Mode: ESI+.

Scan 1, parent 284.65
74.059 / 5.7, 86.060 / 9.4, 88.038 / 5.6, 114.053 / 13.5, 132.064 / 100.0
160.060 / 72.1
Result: Likely inorganic or metal-containing ion. This scan alone may not settle the call. (p = 0.78). Retention time: 1.8 min.

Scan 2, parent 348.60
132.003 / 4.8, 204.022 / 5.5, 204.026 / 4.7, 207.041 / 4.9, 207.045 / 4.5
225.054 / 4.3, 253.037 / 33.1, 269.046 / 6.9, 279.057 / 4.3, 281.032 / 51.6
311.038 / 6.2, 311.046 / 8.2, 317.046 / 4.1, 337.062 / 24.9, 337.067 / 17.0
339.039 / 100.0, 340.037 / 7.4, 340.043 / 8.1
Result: Likely inorganic or metal-containing ion. This scan alone may not settle the call. (p = 0.78). Retention time: 1.8 min.

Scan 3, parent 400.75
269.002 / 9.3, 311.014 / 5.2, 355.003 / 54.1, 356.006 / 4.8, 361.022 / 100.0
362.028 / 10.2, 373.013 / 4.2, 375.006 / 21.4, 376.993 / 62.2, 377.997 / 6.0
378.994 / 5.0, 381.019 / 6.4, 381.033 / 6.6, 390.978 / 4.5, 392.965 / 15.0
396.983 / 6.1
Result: Likely inorganic or metal-containing ion. This scan alone may not settle the call. (p = 0.78). Retention time: 1.8 min.

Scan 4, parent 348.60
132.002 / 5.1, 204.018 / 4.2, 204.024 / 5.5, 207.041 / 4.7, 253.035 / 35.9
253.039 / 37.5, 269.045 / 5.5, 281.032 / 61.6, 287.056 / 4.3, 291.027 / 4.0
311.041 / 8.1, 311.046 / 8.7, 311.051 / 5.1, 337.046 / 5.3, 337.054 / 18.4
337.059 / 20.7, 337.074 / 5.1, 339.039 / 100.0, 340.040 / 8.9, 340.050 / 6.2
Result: Likely inorganic or metal-containing ion. This scan alone may not settle the call. (p = 0.78). Retention time: 1.8 min.

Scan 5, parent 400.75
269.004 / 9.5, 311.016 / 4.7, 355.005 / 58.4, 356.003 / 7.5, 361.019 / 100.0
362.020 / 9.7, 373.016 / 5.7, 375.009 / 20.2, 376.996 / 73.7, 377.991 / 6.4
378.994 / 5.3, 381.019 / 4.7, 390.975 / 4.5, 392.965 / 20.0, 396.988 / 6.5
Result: Likely inorganic or metal-containing ion. This scan alone may not settle the call. (p = 0.78). Retention time: 1.8 min.

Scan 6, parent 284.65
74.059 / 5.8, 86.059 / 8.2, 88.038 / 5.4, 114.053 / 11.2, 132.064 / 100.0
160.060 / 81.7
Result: Likely inorganic or metal-containing ion. This scan alone may not settle the call. (p = 0.78). Retention time: 1.8 min.

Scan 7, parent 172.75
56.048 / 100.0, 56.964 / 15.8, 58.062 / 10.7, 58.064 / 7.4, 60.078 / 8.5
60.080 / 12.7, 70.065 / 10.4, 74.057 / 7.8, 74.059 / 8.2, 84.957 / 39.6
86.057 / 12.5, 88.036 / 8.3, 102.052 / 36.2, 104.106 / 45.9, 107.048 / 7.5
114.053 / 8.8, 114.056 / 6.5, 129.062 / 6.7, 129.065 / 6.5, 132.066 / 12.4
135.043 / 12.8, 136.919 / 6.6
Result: Likely inorganic or metal-containing ion. This scan alone may not settle the call. (p = 0.78). Retention time: 1.8 min.

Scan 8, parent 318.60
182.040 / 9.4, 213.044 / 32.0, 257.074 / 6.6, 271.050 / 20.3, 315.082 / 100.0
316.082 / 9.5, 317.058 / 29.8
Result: Likely inorganic or metal-containing ion. This scan alone may not settle the call. (p = 0.78). Retention time: 1.8 min.

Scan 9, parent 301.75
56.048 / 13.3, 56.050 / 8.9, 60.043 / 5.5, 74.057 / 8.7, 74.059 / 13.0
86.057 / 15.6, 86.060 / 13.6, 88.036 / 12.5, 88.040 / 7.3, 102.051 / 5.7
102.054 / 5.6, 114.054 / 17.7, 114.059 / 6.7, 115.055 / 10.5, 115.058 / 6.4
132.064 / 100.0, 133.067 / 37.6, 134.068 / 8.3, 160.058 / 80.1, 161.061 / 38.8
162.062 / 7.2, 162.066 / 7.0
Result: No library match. No formula scored well. Low-mass fragments fit 86.060 C4H8NO+, 56.050 C3H6N+. Retention time: 1.8 min.

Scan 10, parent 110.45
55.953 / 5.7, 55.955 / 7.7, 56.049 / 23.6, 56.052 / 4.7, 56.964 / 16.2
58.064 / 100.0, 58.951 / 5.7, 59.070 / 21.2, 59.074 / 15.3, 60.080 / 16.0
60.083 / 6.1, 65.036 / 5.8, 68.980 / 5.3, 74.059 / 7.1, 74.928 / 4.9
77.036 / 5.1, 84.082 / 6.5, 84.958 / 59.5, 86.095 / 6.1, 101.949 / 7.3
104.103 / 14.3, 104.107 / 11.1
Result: Likely inorganic or metal-containing ion. This scan alone may not settle the call. (p = 0.78). Retention time: 1.8 min.

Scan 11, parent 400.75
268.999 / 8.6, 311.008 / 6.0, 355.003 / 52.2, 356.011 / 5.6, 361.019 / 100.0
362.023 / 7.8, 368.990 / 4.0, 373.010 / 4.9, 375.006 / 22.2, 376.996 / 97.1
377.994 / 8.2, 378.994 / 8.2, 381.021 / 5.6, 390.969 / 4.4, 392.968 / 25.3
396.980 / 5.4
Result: Likely inorganic or metal-containing ion. This scan alone may not settle the call. (p = 0.78). Retention time: 1.8 min.

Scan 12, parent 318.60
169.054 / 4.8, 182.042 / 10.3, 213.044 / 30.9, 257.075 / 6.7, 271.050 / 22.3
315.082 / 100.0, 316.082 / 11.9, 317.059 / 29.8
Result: Likely inorganic or metal-containing ion. This scan alone may not settle the call. (p = 0.78). Retention time: 1.8 min.

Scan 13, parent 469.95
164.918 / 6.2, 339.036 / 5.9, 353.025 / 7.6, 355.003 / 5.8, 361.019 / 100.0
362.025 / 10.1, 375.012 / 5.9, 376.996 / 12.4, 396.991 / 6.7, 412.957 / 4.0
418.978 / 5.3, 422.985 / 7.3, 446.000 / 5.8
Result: Likely inorganic or metal-containing ion. This scan alone may not settle the call. (p = 0.78). Retention time: 1.8 min.

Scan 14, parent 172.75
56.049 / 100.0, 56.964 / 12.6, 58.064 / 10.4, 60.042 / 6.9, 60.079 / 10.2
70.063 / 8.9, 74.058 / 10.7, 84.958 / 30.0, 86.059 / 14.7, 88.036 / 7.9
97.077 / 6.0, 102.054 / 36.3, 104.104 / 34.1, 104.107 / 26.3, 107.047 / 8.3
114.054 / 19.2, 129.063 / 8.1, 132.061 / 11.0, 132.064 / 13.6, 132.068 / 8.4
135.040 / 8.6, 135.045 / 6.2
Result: Likely inorganic or metal-containing ion. This scan alone may not settle the call. (p = 0.78). Retention time: 1.8 min.

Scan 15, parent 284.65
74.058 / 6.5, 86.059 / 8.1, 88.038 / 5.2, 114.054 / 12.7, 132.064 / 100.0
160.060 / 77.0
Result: Likely inorganic or metal-containing ion. This scan alone may not settle the call. (p = 0.78). Retention time: 1.8 min.

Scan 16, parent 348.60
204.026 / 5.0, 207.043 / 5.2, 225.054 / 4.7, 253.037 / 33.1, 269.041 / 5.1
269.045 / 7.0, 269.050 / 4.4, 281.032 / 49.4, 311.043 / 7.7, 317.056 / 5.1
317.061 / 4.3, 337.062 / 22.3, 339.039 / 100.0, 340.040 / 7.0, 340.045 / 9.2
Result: Likely inorganic or metal-containing ion. This scan alone may not settle the call. (p = 0.78). Retention time: 1.8 min.

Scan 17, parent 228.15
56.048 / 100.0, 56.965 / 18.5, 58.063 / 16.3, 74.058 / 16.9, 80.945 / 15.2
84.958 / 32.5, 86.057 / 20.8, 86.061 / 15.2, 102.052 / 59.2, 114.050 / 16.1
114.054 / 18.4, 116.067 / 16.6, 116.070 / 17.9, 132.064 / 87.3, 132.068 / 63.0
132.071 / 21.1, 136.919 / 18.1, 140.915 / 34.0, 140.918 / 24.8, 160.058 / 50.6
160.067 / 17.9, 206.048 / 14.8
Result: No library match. No formula scored well. Retention time: 1.8 min.

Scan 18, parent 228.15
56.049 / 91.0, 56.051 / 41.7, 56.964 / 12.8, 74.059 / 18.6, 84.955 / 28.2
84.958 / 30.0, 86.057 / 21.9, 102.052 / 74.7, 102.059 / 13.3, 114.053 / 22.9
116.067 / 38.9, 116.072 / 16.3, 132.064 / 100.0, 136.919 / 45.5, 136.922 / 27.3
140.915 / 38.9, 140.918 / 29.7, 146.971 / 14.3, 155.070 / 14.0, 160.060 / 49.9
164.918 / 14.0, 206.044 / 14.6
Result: Likely inorganic or metal-containing ion. This scan alone may not settle the call. (p = 0.78). Retention time: 1.8 min.

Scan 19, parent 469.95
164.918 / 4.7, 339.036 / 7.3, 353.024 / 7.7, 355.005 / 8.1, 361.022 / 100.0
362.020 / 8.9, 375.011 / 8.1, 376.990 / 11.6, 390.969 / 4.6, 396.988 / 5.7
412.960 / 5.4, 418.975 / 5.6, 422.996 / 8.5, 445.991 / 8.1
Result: Likely inorganic or metal-containing ion. This scan alone may not settle the call. (p = 0.78). Retention time: 1.8 min.

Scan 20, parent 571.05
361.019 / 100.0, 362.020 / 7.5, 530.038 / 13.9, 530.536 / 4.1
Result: Likely inorganic or metal-containing ion. This scan alone may not settle the call. (p = 0.78). Retention time: 1.8 min.

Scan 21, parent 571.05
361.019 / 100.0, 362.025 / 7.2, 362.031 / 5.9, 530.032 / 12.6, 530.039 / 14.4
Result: Likely inorganic or metal-containing ion. This scan alone may not settle the call. (p = 0.78). Retention time: 1.8 min.

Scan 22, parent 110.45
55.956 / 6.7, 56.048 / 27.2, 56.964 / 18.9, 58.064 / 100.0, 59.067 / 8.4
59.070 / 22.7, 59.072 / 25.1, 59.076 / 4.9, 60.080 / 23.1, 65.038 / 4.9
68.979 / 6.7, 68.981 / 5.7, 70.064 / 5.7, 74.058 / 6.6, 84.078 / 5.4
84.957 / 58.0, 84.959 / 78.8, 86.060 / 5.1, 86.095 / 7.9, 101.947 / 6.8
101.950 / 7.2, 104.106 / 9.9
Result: Likely inorganic or metal-containing ion. This scan alone may not settle the call. (p = 0.78). Retention time: 1.8 min.

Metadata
Species named by the depositors: Water
Preparation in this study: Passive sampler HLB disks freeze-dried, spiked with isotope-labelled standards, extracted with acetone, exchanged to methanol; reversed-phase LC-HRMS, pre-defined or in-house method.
Material: river water passive sampler extract
Method: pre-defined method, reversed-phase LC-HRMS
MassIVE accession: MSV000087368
